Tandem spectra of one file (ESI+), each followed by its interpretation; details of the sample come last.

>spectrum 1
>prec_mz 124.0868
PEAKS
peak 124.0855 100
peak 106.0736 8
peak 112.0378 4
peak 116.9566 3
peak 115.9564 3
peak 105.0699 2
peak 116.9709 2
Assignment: Ion formula probably C6H10N3+. This scan alone may not settle the call. Retention time: 408 s.

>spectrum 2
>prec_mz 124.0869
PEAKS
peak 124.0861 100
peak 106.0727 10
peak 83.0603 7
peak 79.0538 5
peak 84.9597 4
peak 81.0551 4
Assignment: Ion formula probably C6H10N3+. Retention time: 342 s.

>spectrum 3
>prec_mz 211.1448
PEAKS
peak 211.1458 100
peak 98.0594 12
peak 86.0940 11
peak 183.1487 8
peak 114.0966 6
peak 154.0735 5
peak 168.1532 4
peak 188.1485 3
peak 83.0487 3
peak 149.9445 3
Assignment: C11H19N2O2+; most likely C11H18N2O2 as [M+H]+. No structure assigned. Retention time: 325 s.

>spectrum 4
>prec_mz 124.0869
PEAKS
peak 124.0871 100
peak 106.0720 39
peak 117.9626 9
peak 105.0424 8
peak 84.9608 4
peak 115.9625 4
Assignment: Ion formula C6H10N3+; adduct and structure open. This scan alone may not settle the call. Retention time: 325 s.

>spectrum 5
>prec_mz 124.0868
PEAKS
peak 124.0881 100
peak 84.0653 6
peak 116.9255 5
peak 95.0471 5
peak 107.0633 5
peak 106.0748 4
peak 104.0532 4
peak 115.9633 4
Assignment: Ion formula C6H10N3+; adduct and structure open. This scan alone may not settle the call. Retention time: 365 s.

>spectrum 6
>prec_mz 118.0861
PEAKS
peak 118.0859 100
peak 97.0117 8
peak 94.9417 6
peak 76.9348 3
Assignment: Ion formula C5H12NO2+; adduct and structure open. This scan alone may not settle the call. Retention time: 390 s.

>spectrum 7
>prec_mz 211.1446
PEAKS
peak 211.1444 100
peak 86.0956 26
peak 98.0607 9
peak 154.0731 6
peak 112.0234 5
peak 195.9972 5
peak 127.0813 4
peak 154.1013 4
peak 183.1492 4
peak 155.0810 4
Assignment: C11H19N2O2+; most likely C11H18N2O2 as [M+H]+. No structure assigned. Estimated probability 0.75. Retention time: 327 s.
Assigned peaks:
86.0956 = C5H12N+
98.0607 = C5H8NO+
155.0810 = C7H11N2O2+ (loss of C4H8)
183.1492 = C10H19N2O+ (loss of CO)
211.1444 = precursor
Ranked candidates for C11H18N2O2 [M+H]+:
Cyclo(proline-leucine), CC(C)CC1NC(=O)C2CCCN2C1=O: 0.17
CCCCC1NC(=O)C2CCCN2C1=O: 0.06
something else: 0.77

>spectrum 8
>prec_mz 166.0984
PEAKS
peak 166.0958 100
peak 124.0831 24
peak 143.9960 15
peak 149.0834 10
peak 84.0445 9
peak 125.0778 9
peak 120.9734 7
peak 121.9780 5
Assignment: Ion formula probably C8H12N3O+. This scan alone may not settle the call. Retention time: 420 s.

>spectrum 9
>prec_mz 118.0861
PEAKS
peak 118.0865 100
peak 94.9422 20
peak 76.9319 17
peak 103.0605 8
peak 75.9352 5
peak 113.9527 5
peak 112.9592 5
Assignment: Ion formula C5H12NO2+; adduct and structure open. This scan alone may not settle the call. Retention time: 421 s.

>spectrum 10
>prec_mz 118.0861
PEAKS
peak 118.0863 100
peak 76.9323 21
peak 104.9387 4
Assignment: Ion formula C5H12NO2+; adduct and structure open. This scan alone may not settle the call. Retention time: 424 s.

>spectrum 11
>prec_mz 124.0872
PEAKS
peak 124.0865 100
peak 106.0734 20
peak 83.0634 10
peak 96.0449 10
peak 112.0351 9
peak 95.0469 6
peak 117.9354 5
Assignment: Ion formula C6H10N3+; adduct and structure open. This scan alone may not settle the call. Retention time: 351 s.

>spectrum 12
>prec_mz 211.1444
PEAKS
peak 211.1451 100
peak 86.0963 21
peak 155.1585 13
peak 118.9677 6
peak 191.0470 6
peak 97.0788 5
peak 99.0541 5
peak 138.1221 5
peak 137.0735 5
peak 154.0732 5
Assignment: Ion formula probably C11H19N2O2+. Retention time: 322 s.

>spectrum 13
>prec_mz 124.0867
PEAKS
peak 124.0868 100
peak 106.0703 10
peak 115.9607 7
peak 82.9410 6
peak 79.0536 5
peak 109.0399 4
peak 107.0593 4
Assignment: Ion formula probably C6H10N3+. Retention time: 349 s.

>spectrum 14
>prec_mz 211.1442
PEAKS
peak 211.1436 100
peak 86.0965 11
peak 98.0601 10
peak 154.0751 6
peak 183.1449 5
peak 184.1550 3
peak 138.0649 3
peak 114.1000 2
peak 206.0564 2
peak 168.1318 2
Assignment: [M+H]+ of C11H18N2O2; a weak lead is Cyclo(proline-leucine), CC(C)CC1NC(=O)C2CCCN2C1=O or something close to it. Retention time: 393 s.

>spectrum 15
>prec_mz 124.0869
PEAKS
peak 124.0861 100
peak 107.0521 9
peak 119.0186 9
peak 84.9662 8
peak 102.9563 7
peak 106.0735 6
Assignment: Ion formula probably C6H10N3+. This scan alone may not settle the call. Retention time: 328 s.

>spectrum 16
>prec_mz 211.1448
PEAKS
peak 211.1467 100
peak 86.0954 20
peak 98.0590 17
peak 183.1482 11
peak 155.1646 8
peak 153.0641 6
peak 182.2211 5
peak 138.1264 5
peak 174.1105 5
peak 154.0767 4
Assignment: Losses from the precursor: CO to 183.1482. Formula candidates: C11H19N2O2+, score 0.42. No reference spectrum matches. Retention time: 322 s.

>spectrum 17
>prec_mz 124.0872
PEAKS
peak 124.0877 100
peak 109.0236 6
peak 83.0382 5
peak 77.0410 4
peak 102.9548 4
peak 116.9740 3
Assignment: Ion formula probably C6H10N3+. This scan alone may not settle the call. Retention time: 364 s.

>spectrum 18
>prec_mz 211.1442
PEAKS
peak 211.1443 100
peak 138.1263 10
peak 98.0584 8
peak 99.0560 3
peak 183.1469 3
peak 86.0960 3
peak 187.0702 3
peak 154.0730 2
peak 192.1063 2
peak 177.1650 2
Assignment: [M+H]+ of C11H18N2O2; a weak lead is Cyclo(proline-leucine), CC(C)CC1NC(=O)C2CCCN2C1=O or something close to it. Likely class: Carboxylic acids and derivatives. Estimated probability 0.61. Retention time: 362 s.
Assigned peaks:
86.0960 = C5H12N+
98.0584 = C5H8NO+
99.0560 = C4H7N2O+
138.1263 = C9H16N+ (loss of C2H3NO2)
183.1469 = C10H19N2O+ (loss of CO)
211.1443 = precursor
Ranked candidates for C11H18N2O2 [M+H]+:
Cyclo(proline-leucine), CC(C)CC1NC(=O)C2CCCN2C1=O: 0.44
CCCCC1NC(=O)C2CCCN2C1=O: 0.07
something else: 0.49

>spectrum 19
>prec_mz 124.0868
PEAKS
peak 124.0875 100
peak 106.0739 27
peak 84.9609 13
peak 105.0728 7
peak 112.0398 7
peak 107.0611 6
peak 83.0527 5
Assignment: Ion formula C6H10N3+; adduct and structure open. This scan alone may not settle the call. Retention time: 341 s.

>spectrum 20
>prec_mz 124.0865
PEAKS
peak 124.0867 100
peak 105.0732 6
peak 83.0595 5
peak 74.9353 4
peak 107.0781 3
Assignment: Ion formula probably C6H10N3+. This scan alone may not settle the call. Retention time: 368 s.

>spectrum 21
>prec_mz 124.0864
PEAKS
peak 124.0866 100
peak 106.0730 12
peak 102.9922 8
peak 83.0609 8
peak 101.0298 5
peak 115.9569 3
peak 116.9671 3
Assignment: Ion formula C6H10N3+; adduct and structure open. This scan alone may not settle the call. Retention time: 361 s.

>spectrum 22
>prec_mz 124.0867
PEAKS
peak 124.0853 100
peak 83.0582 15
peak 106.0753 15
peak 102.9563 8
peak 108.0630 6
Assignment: Ion formula C6H10N3+; adduct and structure open. This scan alone may not settle the call. Retention time: 372 s.

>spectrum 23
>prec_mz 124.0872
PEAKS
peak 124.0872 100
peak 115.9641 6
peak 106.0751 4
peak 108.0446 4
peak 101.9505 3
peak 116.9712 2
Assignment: Ion formula C6H10N3+; adduct and structure open. This scan alone may not settle the call. Retention time: 407 s.

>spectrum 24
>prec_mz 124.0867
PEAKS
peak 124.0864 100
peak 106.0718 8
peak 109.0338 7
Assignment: Ion formula C6H10N3+; adduct and structure open. This scan alone may not settle the call. Retention time: 338 s.

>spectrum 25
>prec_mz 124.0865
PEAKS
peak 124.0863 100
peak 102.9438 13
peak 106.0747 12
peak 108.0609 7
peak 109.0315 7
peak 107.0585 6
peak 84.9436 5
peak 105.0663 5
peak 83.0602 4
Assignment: Ion formula probably C6H10N3+. Retention time: 363 s.

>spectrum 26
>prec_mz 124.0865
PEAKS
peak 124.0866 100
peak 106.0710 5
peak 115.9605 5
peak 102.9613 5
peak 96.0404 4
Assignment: Ion formula C6H10N3+; adduct and structure open. This scan alone may not settle the call. Retention time: 331 s.

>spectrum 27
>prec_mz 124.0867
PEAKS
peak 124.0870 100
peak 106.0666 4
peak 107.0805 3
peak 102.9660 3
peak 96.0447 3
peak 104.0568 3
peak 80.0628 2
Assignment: Ion formula C6H10N3+; adduct and structure open. This scan alone may not settle the call. Retention time: 349 s.

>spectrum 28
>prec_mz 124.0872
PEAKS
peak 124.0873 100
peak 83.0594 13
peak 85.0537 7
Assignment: Ion formula C6H10N3+; adduct and structure open. This scan alone may not settle the call. Estimated probability 0.98. Retention time: 362 s.
Assigned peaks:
83.0594 = C4H7N2+ (loss of C2H3N)
124.0873 = precursor

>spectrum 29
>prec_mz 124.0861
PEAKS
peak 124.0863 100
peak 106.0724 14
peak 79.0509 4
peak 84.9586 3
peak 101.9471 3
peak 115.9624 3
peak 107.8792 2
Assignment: Ion formula C6H10N3+; adduct and structure open. This scan alone may not settle the call. Retention time: 387 s.

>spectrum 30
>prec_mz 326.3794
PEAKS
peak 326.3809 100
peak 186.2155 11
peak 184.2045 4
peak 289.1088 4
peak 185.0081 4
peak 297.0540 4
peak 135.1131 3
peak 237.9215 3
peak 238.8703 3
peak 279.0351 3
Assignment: Ion formula probably C22H48N+. Retention time: 323 s.

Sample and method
MS platform: maXis 4G
Run type: blank
Data set: AMG Bloom Attack
Tags: bacteria, cultures, bloom
Repository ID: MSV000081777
